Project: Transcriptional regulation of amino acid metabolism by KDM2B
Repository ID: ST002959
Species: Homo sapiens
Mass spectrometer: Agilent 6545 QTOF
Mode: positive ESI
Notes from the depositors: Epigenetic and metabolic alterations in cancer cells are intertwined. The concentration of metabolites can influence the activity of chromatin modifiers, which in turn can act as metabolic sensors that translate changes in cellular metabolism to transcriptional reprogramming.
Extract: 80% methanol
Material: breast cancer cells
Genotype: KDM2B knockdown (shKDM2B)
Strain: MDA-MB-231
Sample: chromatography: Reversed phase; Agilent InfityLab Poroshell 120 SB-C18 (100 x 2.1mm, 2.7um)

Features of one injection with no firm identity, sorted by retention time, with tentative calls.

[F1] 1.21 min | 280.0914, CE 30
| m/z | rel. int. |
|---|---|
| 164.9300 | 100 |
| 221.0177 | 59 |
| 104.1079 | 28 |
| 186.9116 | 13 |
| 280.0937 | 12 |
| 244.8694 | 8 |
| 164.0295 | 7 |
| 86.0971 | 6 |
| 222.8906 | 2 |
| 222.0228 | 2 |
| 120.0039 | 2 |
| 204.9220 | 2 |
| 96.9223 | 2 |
Composition C8H20NNaO6P+; not identified further. Much of the strong signal is not assigned to this ion. The spectrum may be mixed.

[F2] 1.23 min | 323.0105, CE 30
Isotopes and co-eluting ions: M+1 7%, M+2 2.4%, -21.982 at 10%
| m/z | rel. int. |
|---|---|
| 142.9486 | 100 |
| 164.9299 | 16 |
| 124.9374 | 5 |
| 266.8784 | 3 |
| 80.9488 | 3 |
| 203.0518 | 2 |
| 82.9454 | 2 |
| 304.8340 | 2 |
Likely inorganic or metal-containing ion. (p = 0.80)

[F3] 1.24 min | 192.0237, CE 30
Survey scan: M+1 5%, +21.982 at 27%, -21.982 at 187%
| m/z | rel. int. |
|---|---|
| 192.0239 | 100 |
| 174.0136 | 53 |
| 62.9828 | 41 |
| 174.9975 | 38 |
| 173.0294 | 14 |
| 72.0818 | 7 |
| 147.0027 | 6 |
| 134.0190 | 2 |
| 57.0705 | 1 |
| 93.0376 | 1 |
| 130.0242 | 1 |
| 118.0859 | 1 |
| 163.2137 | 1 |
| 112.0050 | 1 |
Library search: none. No formula scored well. Precursor loses NH3 to 174.9975, H2O to 174.0136, CH3NO to 147.0027, C5H7NO3 to 62.9828.

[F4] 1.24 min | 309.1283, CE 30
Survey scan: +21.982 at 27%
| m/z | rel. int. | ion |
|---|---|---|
| 225.0867 | 100 |  |
| 273.1087 | 96 | C11H17N2O6+ |
| 208.0601 | 69 |  |
| 130.0496 | 54 | C5H8NO3+ |
| 97.0292 | 25 | C5H5O2+ |
| 256.0808 | 24 |  |
| 191.0406 | 21 |  |
| 291.1192 | 19 | C11H19N2O7+ |
| 238.0723 | 19 | C11H12NO5+ |
| 226.0701 | 18 |  |
| 237.0864 | 14 |  |
| 147.0771 | 13 | C5H11N2O3+ |
| 292.1005 | 12 |  |
| 157.0609 | 10 | C6H9N2O3+ |
| 142.0501 | 10 | C6H8NO3+ |
| 209.0915 | 9 |  |
| 81.0341 | 9 | C5H5O+ |
| 274.0879 | 9 |  |
Likely formula C11H20N2O8 ([M+H]+, ion C11H21N2O8+). (p = 0.99).
Possible structures for C11H20N2O8 [M+H]+ (probability): NC(=O)CCC(NCC(=O)C(O)C(O)C(O)CO)C(=O)O: 0.45; NC(=O)CCC(NC(C=O)C(O)C(O)C(O)CO)C(=O)O (in silico): 0.03; something else: 0.52

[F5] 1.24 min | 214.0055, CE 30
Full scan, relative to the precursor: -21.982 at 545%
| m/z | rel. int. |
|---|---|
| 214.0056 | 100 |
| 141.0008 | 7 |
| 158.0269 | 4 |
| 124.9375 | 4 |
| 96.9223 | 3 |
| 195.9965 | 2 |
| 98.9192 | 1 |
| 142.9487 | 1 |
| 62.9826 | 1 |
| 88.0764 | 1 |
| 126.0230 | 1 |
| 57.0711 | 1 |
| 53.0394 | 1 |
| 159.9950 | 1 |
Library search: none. No formula scored well. Precursor loses H2O to 195.9965.

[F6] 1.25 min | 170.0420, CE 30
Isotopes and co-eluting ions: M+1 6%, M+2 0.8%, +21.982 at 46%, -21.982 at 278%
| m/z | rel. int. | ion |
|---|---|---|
| 152.0324 | 100 | C5H7NNaO3+ |
| 151.0485 | 55 |  |
| 72.0818 | 41 |  |
| 124.0064 | 5 |  |
| 153.0365 | 5 |  |
| 89.0716 | 5 |  |
| 100.0760 | 3 |  |
| 98.9845 | 2 |  |
| 108.0808 | 2 |  |
| 73.0846 | 2 |  |
| 165.9918 | 2 |  |
[M+Na]+ of C5H9NO4, probably glutamic acid, NC(CCC(=O)O)C(=O)O. Class: Carboxylic acids and derivatives. (p = 0.87).
Possible structures for C5H9NO4 [M+Na]+ (probability): glutamic acid, NC(CCC(=O)O)C(=O)O: 0.87; something else: 0.13

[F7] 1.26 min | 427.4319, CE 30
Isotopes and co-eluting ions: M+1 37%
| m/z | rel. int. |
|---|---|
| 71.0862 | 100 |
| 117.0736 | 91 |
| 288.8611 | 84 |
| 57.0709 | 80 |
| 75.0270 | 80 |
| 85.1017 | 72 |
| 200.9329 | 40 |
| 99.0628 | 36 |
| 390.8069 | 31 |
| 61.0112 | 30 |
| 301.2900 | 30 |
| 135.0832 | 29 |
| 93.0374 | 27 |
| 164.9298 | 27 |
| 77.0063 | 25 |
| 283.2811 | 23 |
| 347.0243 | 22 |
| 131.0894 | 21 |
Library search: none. No formula scored well. Low-mass fragments fit 85.1017 C6H13+, 71.0862 C5H11+.

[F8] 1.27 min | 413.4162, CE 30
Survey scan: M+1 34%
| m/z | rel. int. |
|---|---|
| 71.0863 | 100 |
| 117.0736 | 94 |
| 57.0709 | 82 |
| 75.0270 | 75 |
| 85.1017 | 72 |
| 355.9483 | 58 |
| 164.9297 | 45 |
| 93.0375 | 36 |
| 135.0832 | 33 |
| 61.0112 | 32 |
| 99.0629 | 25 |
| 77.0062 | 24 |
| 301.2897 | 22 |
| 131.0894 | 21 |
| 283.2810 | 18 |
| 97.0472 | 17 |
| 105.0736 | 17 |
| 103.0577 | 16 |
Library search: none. No formula scored well. Low-mass fragments fit 85.1017 C6H13+, 71.0863 C5H11+.

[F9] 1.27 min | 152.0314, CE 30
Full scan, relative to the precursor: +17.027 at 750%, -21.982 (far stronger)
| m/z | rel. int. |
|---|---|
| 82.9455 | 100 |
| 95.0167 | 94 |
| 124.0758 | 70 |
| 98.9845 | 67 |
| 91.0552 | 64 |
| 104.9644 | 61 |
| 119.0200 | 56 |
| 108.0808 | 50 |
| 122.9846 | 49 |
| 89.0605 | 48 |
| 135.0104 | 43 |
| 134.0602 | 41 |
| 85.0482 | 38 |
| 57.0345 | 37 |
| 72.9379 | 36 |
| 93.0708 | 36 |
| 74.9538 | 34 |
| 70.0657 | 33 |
Composition C5H7NNaO3+; not identified further. This ion alone may not settle the call. Much of the strong signal is not assigned to this ion.

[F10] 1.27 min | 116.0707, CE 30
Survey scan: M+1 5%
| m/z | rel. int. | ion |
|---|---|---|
| 70.0662 | 100 | C4H8N+ |
| 116.0711 | 36 | C5H10NO2+ (precursor) |
| 71.0692 | 4 |  |
Composition C5H10NO2+; not identified further. Possibly formed in the source. (p = 0.98)

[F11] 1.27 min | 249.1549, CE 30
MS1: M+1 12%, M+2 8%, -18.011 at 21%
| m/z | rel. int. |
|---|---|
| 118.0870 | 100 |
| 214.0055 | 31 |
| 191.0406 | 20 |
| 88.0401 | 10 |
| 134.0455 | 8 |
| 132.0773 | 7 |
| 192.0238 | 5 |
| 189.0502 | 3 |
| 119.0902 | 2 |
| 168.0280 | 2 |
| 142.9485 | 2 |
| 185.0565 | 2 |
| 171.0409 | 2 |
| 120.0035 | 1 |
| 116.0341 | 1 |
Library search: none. No formula scored well. Low-mass fragments fit 118.0870 C5H12NO2+, 88.0401 C3H6NO2+.

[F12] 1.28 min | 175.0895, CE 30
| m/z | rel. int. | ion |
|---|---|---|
| 88.0222 | 100 | C3H6NS+ |
| 130.0326 | 98 | C5H8NOS+ |
| 134.0189 | 29 |  |
| 60.0567 | 23 |  |
| 116.0710 | 22 |  |
| 70.0657 | 15 | C4H8N+ |
| 159.0757 | 13 |  |
| 158.0924 | 9 |  |
| 86.9936 | 5 |  |
| 113.0718 | 4 | C5H9N2O+ |
| 142.9481 | 4 |  |
| 72.0817 | 3 |  |
| 95.0160 | 2 |  |
| 115.0870 | 2 |  |
| 84.0454 | 2 |  |
| 102.0552 | 2 |  |
| 98.9845 | 2 |  |
| 124.9375 | 2 |  |
Tentative composition C7H15N2OS+. (p = 0.51)

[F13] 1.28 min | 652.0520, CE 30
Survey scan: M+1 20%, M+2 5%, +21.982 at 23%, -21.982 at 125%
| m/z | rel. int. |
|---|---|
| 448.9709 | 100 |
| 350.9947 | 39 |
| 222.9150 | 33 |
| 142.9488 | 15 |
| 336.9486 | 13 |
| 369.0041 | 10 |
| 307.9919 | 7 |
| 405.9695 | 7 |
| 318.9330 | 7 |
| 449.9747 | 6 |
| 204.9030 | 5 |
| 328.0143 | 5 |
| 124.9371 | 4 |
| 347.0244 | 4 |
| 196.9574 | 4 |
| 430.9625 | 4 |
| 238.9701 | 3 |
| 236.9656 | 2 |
Likely inorganic or metal-containing ion. (p = 0.80)

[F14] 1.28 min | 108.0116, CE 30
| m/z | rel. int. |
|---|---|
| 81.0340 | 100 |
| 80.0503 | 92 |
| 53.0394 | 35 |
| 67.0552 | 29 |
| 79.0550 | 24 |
Tentative composition C2H6NO2S+. This ion alone may not settle the call. Much of the strong signal is not assigned to this ion.

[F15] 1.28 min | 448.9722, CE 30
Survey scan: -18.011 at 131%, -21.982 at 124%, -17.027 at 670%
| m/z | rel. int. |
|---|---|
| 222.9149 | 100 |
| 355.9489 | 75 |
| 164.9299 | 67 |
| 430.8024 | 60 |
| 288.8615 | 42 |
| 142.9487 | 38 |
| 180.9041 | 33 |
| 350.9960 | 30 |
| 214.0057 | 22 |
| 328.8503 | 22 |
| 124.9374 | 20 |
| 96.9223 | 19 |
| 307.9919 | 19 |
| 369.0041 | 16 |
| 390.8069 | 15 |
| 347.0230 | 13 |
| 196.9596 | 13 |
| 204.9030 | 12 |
Likely inorganic or metal-containing ion. (p = 0.65)

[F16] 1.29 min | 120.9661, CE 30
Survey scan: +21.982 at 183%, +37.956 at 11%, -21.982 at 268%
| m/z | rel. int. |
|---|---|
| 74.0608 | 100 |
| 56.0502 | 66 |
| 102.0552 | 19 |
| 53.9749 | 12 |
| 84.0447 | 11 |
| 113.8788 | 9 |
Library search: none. No formula scored well.

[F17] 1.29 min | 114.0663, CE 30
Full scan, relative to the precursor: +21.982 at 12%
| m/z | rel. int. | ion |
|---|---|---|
| 114.0669 | 100 | C4H8N3O+ (precursor) |
| 86.0721 | 11 | C3H8N3+ |
| 68.0504 | 2 |  |
| 54.0227 | 1 |  |
| 65.8864 | 1 |  |
| 74.9156 | 1 |  |
Tentative composition C4H8N3O+. Possibly formed in the source. (p = 0.54)

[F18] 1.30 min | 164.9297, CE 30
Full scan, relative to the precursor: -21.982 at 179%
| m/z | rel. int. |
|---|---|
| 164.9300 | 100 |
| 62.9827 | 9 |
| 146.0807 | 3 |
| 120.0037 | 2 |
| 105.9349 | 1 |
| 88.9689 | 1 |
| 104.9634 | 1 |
Likely inorganic or metal-containing ion. (p = 0.80)

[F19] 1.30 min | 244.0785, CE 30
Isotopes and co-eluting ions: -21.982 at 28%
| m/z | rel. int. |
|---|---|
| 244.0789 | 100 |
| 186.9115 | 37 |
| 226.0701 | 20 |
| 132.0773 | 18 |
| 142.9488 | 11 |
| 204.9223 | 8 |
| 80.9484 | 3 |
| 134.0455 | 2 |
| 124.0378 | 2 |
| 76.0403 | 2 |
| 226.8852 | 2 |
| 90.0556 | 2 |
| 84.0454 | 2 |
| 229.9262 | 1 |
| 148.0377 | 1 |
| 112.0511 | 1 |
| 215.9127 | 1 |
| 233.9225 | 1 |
Likely formula C8H15NO6 ([M+Na]+, ion C8H15NNaO6+).

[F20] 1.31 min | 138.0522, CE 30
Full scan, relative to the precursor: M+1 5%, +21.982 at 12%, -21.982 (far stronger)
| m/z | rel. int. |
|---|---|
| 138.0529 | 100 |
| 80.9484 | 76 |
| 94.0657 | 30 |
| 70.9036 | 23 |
Composition C5H9NNaO2+; not identified further. This ion alone may not settle the call.

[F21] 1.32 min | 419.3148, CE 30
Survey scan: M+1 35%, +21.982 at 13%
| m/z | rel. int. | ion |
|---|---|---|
| 71.0863 | 100 | C5H11+ |
| 149.0231 | 86 | C8H5O3+ |
| 85.1017 | 57 | C6H13+ |
| 57.0709 | 41 | C4H9+ |
| 180.9043 | 23 |  |
| 244.8694 | 19 |  |
| 322.8421 | 17 |  |
| 304.8326 | 17 |  |
| 164.9300 | 17 |  |
| 80.9482 | 17 |  |
| 122.0711 | 15 |  |
| 244.0779 | 12 |  |
| 288.8600 | 10 |  |
| 82.9455 | 9 |  |
| 223.0130 | 6 |  |
| 306.8723 | 5 |  |
| 298.0528 | 5 |  |
| 321.0124 | 4 |  |
Likely formula C26H42O4 ([M+H]+, ion C26H43O4+). Class: Benzene and substituted derivatives. A better scan would help confirm this. (p = 0.84).
Possible structures for C26H42O4 [M+H]+ (probability): Maxacalcitol, C=C1C(=CC=C2CCCC3(C)C2CCC3C(C)OCCC(C)(C)O)CC(O)CC1O: 0.21; Diisononyl phthalate, CC(C)CCCCCCOC(=O)c1ccccc1C(=O)OCCCCCCC(C)C: 0.08; bis(4,5-dimethylheptyl) benzene-1,2-dicarboxylate, CCC(C)C(C)CCCOC(=O)c1ccccc1C(=O)OCCCC(C)C(C)CC: 0.05; Octyl decyl phthalate, CCCCCCCCCCOC(=O)c1ccccc1C(=O)OCCCCCCCC: 0.04; Bis(3,5,5-trimethylhexyl) phthalate, CC(CCOC(=O)c1ccccc1C(=O)OCCC(C)CC(C)(C)C)CC(C)(C)C: 0.03; something else: 0.59

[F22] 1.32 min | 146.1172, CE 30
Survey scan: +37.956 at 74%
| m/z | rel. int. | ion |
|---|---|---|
| 146.1176 | 100 | C7H16NO2+ (precursor) |
| 87.0451 | 61 | C4H7O2+ |
| 60.0819 | 34 | C3H10N+ |
| 130.0495 | 29 |  |
| 84.0454 | 22 | C4H6NO+ |
| 99.0442 | 13 |  |
| 81.0340 | 8 |  |
| 128.0708 | 6 |  |
| 72.0817 | 6 | C4H10N+ |
| 85.0289 | 5 |  |
| 111.0444 | 4 |  |
| 129.0552 | 4 |  |
| 101.0709 | 3 |  |
| 100.0485 | 3 |  |
| 110.0610 | 3 |  |
Tentative composition C7H16NO2+. This spectrum alone may not be enough to confirm it. (p = 0.83)

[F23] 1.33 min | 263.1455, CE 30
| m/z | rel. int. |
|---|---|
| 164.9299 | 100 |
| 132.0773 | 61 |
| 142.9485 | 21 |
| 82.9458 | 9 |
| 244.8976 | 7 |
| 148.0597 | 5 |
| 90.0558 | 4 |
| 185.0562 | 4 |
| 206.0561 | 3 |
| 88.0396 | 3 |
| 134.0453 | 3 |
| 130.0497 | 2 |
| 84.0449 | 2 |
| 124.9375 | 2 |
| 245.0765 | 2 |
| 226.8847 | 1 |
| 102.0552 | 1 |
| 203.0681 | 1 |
Composition C8H19N6O4+; not identified further. Much of the strong signal is not assigned to this ion. The spectrum may be mixed.

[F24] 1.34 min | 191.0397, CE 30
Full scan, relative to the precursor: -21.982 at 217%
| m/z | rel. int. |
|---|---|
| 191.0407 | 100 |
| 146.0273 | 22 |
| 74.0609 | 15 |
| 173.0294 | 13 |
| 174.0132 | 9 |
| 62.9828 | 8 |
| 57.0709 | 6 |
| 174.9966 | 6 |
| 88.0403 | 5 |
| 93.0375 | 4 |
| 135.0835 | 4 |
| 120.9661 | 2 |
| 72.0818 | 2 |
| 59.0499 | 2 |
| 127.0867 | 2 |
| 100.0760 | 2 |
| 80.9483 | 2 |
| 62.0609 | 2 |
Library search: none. No formula scored well. Precursor loses NH3 to 174.0132, H2O to 173.0294. Low-mass fragments fit 59.0499 C3H7O+.

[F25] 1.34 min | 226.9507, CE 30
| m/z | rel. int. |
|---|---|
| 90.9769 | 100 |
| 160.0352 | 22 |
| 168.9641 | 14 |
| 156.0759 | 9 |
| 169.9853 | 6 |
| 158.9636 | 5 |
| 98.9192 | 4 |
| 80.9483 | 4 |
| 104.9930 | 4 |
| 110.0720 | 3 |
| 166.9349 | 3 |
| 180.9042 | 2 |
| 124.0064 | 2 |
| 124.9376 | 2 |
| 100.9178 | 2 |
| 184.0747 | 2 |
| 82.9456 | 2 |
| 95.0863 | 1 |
Likely inorganic or metal-containing ion. (p = 0.80)
